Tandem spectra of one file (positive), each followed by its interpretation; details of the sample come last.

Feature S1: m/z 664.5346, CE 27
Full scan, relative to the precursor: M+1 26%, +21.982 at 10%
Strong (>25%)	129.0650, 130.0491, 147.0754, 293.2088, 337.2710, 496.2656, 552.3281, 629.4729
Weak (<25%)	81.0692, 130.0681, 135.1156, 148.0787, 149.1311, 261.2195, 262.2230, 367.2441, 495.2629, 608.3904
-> Ion C39H71N2O6+, likely [M+H]+ of C39H70N2O6; structure open. Likely class: Carboxylic acids and derivatives. The selected precursor is its M+1 isotope peak. Retention 515 s.

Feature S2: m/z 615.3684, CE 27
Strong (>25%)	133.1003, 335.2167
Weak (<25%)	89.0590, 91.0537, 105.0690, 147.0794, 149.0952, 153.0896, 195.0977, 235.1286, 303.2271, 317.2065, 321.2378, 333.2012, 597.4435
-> Small ions: 133.1003 C10H13+, 91.0537 C7H7+. The spectrum may be mixed. Retention 516 s.

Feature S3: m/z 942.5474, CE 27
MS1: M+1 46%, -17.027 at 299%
Strong (>25%)	337.2710 [C21H37O3+]
Weak (<25%)	81.0694, 95.0850
-> Best ion formula, uncertain: C45H86NO15P2+. Another ion of the same compound would help confirm this. Retention 517 s.

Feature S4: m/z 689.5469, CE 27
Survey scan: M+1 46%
Strong (>25%)	129.0650 [C5H9N2O2+], 130.0490 [C5H8NO3+], 147.0754 [C5H11N2O3+], 261.2192 [C18H29O+]
Weak (<25%)	83.0599 [C4H7N2+], 84.0439 [C4H6NO+], 101.0703 [C4H9N2O+], 121.1003 [C9H13+], 135.1159 [C10H15+], 149.1314 [C11H17+], 163.1470 [C12H19+], 177.1621 [C13H21+], 243.2090 [C18H27+], 279.2299 [C18H31O2+], 296.2559 [C18H34NO2+], 344.2560 [C22H34NO2+], 390.2610 [C23H36NO4+], 407.2864 [C23H39N2O4+]
-> Ion C41H73N2O6+, likely [M+H]+ of C41H72N2O6; structure open. Likely class: Carboxylic acids and derivatives. Retention 517 s.
Candidates for C41H72N2O6 [M+H]+, with the chance of each: CCCCCCCCC=CCCCCCCCC(=O)OC(C)CCCC=CCC=CCCCCCCCC(=O)NC(CCC(N)=O)C(=O)O (in silico) (0.07); CCCCCC=CCC=CC(CCCCCCC(=O)NC(CCC(N)=O)C(=O)O)OC(=O)CCCCCCCC=CCCCCCCCC (in silico) (0.05); something else (0.88)

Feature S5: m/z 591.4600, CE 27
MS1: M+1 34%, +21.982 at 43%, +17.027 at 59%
Strong (>25%)	335.2166 [C18H32NaO4+], 591.4551 [precursor]
Weak (<25%)	95.0849, 235.1288 [C12H20NaO3+], 275.1981, 276.2012, 277.2139, 317.2064 [C18H30NaO3+], 573.4431
-> Ion formula C34H64NaO6+; adduct and structure open. A better scan would help confirm this. Retention 517 s.

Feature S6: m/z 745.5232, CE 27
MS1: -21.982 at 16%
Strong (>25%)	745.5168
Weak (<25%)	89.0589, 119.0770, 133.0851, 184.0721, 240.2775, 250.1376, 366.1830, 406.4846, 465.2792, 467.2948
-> Small ions: 133.0851 C6H13O3+, 89.0589 C4H9O2+. Retention 517 s.

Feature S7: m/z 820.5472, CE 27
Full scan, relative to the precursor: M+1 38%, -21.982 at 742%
Strong (>25%)	184.0719 [C5H15NO4P+], 637.4755 [C34H70O8P+]
Weak (<25%)	86.0959 [C5H12N+], 146.9809, 185.0754, 186.0765, 752.5186 [C42H75NO8P+], 761.4672, 820.5366 [precursor]
-> Probably PC 38:7;O, C46H78NO9P, as [M+H]+. A better scan would help confirm this. Retention 517 s.

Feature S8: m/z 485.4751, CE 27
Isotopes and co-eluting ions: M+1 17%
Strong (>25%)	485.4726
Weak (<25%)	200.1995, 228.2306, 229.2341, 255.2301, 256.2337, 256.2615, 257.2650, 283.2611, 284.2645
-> Best ion formula, uncertain: C30H62NO3+. The selected precursor is its M+1 isotope peak. Retention 518 s.

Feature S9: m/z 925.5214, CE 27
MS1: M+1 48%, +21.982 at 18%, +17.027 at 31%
Strong (>25%)	337.2711 [C21H37O3+]
Weak (<25%)	81.0695, 95.0850 [C7H11+], 109.1005, 263.2347
-> [M+H]+ of C45H82O15P2; probably DLCL 36:4, CCCCCC=CC=CCCCCCCCCC(=O)OCC(O)COP(=O)(O)OCC(O)COP(=O)(O)OCC(O)COC(=O)CCCCCCCCC=CC=CCCCCC or a near isomer. Likely class: Glycerophospholipids. Retention 518 s.
Candidates for C45H82O15P2 [M+H]+, with the chance of each: DLCL 36:4, CCCCCC=CC=CCCCCCCCCC(=O)OCC(O)COP(=O)(O)OCC(O)COP(=O)(O)OCC(O)COC(=O)CCCCCCCCC=CC=CCCCCC (0.40); something else (0.60)

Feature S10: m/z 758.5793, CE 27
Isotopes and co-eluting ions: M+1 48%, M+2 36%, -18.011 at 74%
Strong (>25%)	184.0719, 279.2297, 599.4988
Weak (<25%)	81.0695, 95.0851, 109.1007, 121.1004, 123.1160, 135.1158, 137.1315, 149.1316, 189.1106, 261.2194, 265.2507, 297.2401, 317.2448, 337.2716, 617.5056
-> Small ions: 149.1316 C11H17+, 137.1315 C10H17+, 135.1158 C10H15+, 123.1160 C9H15+, 121.1004 C9H13+, 109.1007 C8H13+, 95.0851 C7H11+, 81.0695 C6H9+. Retention 519 s.

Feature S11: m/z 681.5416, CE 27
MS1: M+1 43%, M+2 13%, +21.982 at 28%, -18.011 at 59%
Strong (>25%)	129.0650 [C5H9N2O2+], 130.0490 [C5H8NO3+], 147.0754 [C5H11N2O3+], 261.2192 [C18H29O+], 279.2296 [C18H31O2+]
Weak (<25%)	83.0599 [C4H7N2+], 84.0439 [C4H6NO+], 101.0703 [C4H9N2O+], 102.0543 [C4H8NO2+], 149.1314 [C11H17+], 163.1469 [C12H19+], 243.2090 [C18H27+], 296.2561 [C18H34NO2+], 344.2553 [C22H34NO2+], 390.2606, 401.2375 [C20H35NO7+•], 407.2872 [C23H39N2O4+], 552.3278
-> Best ion formula, uncertain: C39H73N2O7+. Likely class: Carboxylic acids and derivatives. Retention 520 s.

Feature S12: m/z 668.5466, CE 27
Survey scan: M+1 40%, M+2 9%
Strong (>25%)	279.2296 [C18H31O2+], 337.2710 [C21H37O3+], 353.2658 [C21H37O4+], 615.4935 [C39H67O5+]
Weak (<25%)	81.0695 [C6H9+], 95.0849 [C7H11+], 109.1005 [C8H13+], 121.1004 [C9H13+], 123.1160 [C9H15+], 135.1158 [C10H15+], 137.1315 [C10H17+], 149.1313 [C11H17+], 243.2090 [C18H27+], 261.2193 [C18H29O+], 263.2347 [C18H31O+], 335.2550 [C21H35O3+], 371.2762 [C21H39O5+], 633.5035 [C39H69O6+]
-> Best ion formula, uncertain: C39H74NO7+. Retention 520 s.

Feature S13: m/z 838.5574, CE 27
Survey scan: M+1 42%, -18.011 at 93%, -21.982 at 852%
Strong (>25%)	86.0960 [C5H12N+], 567.3981, 637.4761, 655.4863, 691.3896, 750.4619 [C39H70NNaO9P+]
Weak (<25%)	146.9807 [C2H5NaO4P+], 184.0720, 227.1995 [C14H27O2+], 304.0894 [C10H20NNaO6P+], 329.1103 [C13H23NaO6P+], 388.1826 [C16H32NNaO6P+], 467.2493 [C23H41NaO6P+], 516.2649 [C23H44NNaO8P+], 526.2599, 526.3233 [C26H50NNaO6P+], 585.3360, 779.4742
-> Probably PC 36:3;O2, C44H82NO10P, as [M+Na]+. Another ion of the same compound would help confirm this. Retention 520 s.

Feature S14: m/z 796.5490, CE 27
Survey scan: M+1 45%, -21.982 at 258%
Strong (>25%)	184.0719, 613.4748
Weak (<25%)	86.0960 [C5H12N+], 227.1992, 737.4667 [C39H71NaO9P+], 796.5414 [precursor]
-> Best ion formula, uncertain: C42H80NNaO9P+. Another ion of the same compound would help confirm this. Retention 521 s.

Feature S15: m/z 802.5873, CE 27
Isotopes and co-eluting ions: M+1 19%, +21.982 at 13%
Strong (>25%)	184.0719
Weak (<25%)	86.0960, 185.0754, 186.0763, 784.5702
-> Probably PC 36:3;O, C44H82NO9P, as [M+H]+. The selected precursor is its M+2 isotope peak. Retention 521 s.

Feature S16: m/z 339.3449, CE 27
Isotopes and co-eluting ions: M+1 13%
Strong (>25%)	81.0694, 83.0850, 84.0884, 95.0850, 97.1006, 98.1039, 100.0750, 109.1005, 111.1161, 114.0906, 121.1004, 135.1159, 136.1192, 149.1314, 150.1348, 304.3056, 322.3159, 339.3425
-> Tentatively the lipid FA 22:1 amide (C22H43NO, [M+H]+). The selected precursor is its M+1 isotope peak. Retention 522 s.

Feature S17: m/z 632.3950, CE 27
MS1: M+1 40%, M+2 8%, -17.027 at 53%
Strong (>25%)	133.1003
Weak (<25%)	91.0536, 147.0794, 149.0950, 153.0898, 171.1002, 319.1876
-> Tentative formulas, best first: C39H54NO6+ 0.81. Assuming C39H54NO6+: peaks explained: 319.1876 C19H27O4+, 149.0950 C10H13O+, 147.0794 C10H11O+, 133.1003 C10H13+, 91.0536 C7H7+. Retention 522 s.

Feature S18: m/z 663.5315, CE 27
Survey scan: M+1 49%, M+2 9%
Strong (>25%)	129.0650 [C5H9N2O2+], 130.0490 [C5H8NO3+], 147.0754 [C5H11N2O3+], 261.2191 [C18H29O+], 495.2622, 551.3246, 607.3862
Weak (<25%)	83.0595 [C4H7N2+], 84.0438 [C4H6NO+], 95.0847 [C7H11+], 101.0705 [C4H9N2O+], 102.0540 [C4H8NO2+], 131.0520, 149.1311 [C11H17+], 163.1467 [C12H19+], 243.2087 [C18H27+], 279.2293 [C18H31O2+], 439.2004
-> Ion C39H71N2O6+, likely [M+H]+ of C39H70N2O6; structure open. Likely class: Carboxylic acids and derivatives. A better scan would help confirm this. Retention 522 s.
Candidates for C39H70N2O6 [M+H]+, with the chance of each: CCCCCC=CCC=CC(CCCCCCC(=O)NC(CCC(N)=O)C(=O)O)OC(=O)CCCCCCCCCCCCCCC (in silico) (0.15); something else (0.85)

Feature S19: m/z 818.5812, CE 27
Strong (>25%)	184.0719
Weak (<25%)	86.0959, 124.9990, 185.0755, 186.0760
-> Tentatively the lipid PC 36:3;O2 (C44H82NO10P, [M+H]+). The selected precursor is its M+2 isotope peak. Retention 523 s.

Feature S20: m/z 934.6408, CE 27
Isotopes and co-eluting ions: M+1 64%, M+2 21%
Strong (>25%)	415.1719 [C23H27O7+], 471.2343 [C27H35O7+], 527.2965 [C31H43O7+], 563.2235, 581.2341 [C32H37O10+], 619.2858, 675.3479, 731.4103
Weak (<25%)	219.1727 [C15H23O+], 583.3587 [C35H51O7+], 637.2963 [C36H45O10+], 639.4211 [C39H59O7+], 693.3585, 787.4727, 843.5342
-> [M+NH4]+ of C56H84O10; best candidate, uncertain: CC(C)(C)c1cc(CCC(=O)OCC(CO)(COC(=O)CCc2cc(C(C)(C)C)c(O)c(C(C)(C)C)c2)COC(=O)CCc2cc(C(C)(C)C)c(O)c(C(C)(C)C)c2)cc(C(C)(C)C)c1O. Retention 523 s.
Candidates for C56H84O10 [M+NH4]+, with the chance of each: CC(C)(C)c1cc(CCC(=O)OCC(CO)(COC(=O)CCc2cc(C(C)(C)C)c(O)c(C(C)(C)C)c2)COC(=O)CCc2cc(C(C)(C)C)c(O)c(C(C)(C)C)c2)cc(C(C)(C)C)c1O (0.70); something else (0.30)

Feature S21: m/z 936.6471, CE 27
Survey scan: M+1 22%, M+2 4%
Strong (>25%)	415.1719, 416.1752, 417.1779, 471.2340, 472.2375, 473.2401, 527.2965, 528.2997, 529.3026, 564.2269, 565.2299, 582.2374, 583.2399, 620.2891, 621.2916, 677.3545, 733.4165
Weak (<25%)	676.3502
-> Best ion formula, uncertain: C56H88NO10+. The selected precursor is its M+2 isotope peak. Retention 524 s.

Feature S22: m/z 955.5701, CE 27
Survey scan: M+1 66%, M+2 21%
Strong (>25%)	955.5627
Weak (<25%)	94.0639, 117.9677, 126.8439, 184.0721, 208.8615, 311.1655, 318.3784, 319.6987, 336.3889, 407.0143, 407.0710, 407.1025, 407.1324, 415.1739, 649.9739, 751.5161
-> Best ion formula, uncertain: C56H84KO10+. Another ion of the same compound would help confirm this. Retention 524 s.

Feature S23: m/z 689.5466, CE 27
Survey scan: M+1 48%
Strong (>25%)	129.0650 [C5H9N2O2+], 130.0490 [C5H8NO3+], 147.0754 [C5H11N2O3+], 261.2193 [C18H29O+]
Weak (<25%)	83.0599 [C4H7N2+], 84.0439 [C4H6NO+], 101.0703 [C4H9N2O+], 135.1159 [C10H15+], 149.1313 [C11H17+], 163.1469 [C12H19+], 177.1625 [C13H21+], 184.0719, 243.2088 [C18H27+], 279.2300 [C18H31O2+], 296.2563 [C18H34NO2+], 344.2554 [C22H34NO2+], 390.2597, 407.2872 [C23H39N2O4+]
-> Ion C41H73N2O6+, likely [M+H]+ of C41H72N2O6; structure open. Likely class: Carboxylic acids and derivatives. Retention 524 s.
Candidates for C41H72N2O6 [M+H]+, with the chance of each: CCCCCCCCC=CCCCCCCCC(=O)OC(C)CCCC=CCC=CCCCCCCCC(=O)NC(CCC(N)=O)C(=O)O (in silico) (0.07); CCCCCC=CCC=CC(CCCCCCC(=O)NC(CCC(N)=O)C(=O)O)OC(=O)CCCCCCCC=CCCCCCCCC (in silico) (0.05); something else (0.88)

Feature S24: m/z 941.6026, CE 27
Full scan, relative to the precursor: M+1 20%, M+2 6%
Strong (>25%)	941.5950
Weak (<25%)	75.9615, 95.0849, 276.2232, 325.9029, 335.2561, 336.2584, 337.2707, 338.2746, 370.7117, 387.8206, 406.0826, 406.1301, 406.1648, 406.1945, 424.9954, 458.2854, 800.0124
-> Best ion formula, uncertain: C56H84NaO10+. The selected precursor is its M+2 isotope peak. Retention 524 s.

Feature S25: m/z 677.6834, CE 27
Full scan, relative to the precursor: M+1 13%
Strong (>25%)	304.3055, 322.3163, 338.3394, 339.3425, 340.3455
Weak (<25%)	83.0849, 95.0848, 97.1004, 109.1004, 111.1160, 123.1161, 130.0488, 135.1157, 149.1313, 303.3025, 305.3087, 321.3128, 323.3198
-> Best ion formula, uncertain: C44H87N2O2+. The selected precursor is its M+2 isotope peak. Retention 525 s.

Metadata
Source: Helicoverpa armigera
Mass spectrometer: Thermo Fusion Tribrid Orbitrap
Medium: artificial diet
Method: positive mode
Treatment: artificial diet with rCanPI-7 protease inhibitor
Material: whole larvae
Time: late response (48 h)
Sample: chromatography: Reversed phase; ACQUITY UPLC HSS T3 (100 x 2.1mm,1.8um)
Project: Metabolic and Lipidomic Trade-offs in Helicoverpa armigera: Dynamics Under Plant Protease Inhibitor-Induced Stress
